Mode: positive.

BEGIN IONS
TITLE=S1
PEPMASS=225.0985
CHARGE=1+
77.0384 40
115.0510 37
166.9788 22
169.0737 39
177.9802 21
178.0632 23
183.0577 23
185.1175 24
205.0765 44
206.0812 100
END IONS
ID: Low-mass fragments fit 77.0384 C6H5+. Eluted at 2.1 min.

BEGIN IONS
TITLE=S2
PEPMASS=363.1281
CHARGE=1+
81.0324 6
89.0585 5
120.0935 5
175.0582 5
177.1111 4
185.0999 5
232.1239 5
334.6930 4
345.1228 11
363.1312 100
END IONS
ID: Low-mass fragments fit 89.0585 C4H9O2+. Commonly read as 89.0585 (polyethylene glycol unit), though other structures fit. Eluted at 2.1 min.

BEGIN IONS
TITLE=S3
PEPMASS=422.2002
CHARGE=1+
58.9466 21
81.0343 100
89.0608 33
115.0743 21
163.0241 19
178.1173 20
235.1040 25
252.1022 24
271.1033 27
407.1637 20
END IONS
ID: Low-mass fragments fit 89.0608 C4H9O2+. Commonly read as 89.0608 (polyethylene glycol unit), though other structures fit. Eluted at 2.2 min.

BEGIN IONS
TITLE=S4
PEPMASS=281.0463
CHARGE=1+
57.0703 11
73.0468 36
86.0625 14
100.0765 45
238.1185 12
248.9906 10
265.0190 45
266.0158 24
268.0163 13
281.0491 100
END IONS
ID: Low-mass fragments fit 100.0765 C5H10NO+, 57.0703 C4H9+. Eluted at 2.3 min.

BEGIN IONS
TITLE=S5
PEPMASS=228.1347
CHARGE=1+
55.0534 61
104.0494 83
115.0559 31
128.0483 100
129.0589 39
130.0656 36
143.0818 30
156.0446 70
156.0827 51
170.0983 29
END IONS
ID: Low-mass fragments fit 104.0494 C7H6N+, 55.0534 C4H7+. Eluted at 2.3 min.

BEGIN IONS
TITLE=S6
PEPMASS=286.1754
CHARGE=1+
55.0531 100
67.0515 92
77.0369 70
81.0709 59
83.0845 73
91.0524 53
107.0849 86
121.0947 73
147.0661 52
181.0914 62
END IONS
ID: Low-mass fragments fit 83.0845 C6H11+, 81.0709 C6H9+, 55.0531 C4H7+. Eluted at 2.6 min.

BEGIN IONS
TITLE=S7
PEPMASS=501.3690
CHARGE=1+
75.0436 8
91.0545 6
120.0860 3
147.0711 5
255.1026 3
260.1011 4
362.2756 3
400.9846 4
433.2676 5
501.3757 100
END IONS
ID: Low-mass fragments fit 91.0545 C7H7+, 75.0436 C3H7O2+. Commonly read as 91.0545 (benzyl or tropylium), though other structures fit. Eluted at 2.8 min.

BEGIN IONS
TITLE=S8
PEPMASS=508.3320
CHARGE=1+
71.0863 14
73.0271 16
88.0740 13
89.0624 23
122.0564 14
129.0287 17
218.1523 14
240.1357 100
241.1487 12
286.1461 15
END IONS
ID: Tentative composition C30H47NNaO4+. Another ion of the same compound would help confirm this. Eluted at 3.0 min.
Peaks:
  71.0863 C5H11+
  73.0271 C3H5O2+
  88.0740 C4H10NO+
  122.0564 C5H9NNaO+

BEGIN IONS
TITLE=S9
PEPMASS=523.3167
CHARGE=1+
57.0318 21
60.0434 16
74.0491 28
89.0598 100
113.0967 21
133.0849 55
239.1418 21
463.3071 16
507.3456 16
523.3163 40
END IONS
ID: Low-mass fragments fit 89.0598 C4H9O2+, 60.0434 C2H6NO+, 57.0318 C3H5O+. Commonly read as 89.0598 (polyethylene glycol unit), though other structures fit. Eluted at 3.0 min.

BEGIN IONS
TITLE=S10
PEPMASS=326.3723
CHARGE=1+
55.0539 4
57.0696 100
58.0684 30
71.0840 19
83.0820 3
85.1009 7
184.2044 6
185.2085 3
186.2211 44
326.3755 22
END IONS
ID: Low-mass fragments fit 85.1009 C6H13+, 71.0840 C5H11+, 57.0696 C4H9+. Eluted at 3.2 min.

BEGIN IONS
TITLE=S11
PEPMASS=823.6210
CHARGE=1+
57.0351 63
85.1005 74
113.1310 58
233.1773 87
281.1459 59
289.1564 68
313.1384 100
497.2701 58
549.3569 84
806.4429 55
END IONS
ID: Low-mass fragments fit 113.1310 C8H17+, 85.1005 C6H13+. Eluted at 3.4 min.

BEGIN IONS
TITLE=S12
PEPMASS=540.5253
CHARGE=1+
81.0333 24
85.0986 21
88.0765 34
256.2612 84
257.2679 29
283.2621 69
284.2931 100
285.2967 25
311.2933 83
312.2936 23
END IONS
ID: Low-mass fragments fit 88.0765 C4H10NO+. Eluted at 3.6 min.

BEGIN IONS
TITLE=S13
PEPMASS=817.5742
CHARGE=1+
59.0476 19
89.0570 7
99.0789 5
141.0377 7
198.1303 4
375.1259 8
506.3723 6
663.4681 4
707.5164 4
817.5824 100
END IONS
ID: Low-mass fragments fit 59.0476 C3H7O+. Eluted at 3.7 min.

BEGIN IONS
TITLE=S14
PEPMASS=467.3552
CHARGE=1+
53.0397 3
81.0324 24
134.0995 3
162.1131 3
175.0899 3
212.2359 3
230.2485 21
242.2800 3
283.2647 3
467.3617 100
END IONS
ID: Low-mass fragments fit 53.0397 C4H5+. Eluted at 3.7 min.

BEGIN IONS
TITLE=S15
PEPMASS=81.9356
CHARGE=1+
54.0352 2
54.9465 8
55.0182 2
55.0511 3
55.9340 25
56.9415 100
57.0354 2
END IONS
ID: Reads as inorganic or metal-containing ion. Eluted at 4.5 min.

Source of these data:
Species: Antarctic bacteria
Instrument: Agilent QTOF
Preparation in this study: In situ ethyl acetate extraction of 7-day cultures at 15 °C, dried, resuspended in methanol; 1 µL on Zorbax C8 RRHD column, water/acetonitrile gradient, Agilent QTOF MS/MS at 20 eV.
Run details: treatment: sodium nitroprusside (SNP)
Study: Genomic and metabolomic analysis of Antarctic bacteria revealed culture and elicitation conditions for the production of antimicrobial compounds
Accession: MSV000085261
